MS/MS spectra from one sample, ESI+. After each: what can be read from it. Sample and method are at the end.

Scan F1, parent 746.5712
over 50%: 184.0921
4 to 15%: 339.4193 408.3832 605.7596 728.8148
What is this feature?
Best ion formula, uncertain: C41H81NO8P+. A better scan would help confirm this. Much of the strong signal is not assigned to this ion. tR 53.8 min.

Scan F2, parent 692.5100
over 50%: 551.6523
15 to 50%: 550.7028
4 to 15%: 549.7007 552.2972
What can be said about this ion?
Best ion formula, uncertain: C40H70NO8+. A better scan would help confirm this. Much of the strong signal is not assigned to this ion. tR 53.8 min.

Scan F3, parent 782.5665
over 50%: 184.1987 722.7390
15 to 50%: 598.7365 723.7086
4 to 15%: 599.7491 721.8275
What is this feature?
Best ion formula, uncertain: C44H81NO8P+. Much of the strong signal is not assigned to this ion. tR 53.9 min.

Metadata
Species: Homo sapiens
Instrument: LTQ Orbitrap Velos
Study design: Lipidomics of primary human airway epithelial cells infected with icMERS-CoV or mock-infected, sampled over a 0-48 h time course. The study asks how the host lipid profile changes during coronavirus infection.
This injection: time: 48 h; method: lipidomics LC-MS/MS positive mode, HSS T3 column, LTQ Orbitrap Velos; material: primary human airway epithelial cells; treatment: icMERS-CoV infection
Study: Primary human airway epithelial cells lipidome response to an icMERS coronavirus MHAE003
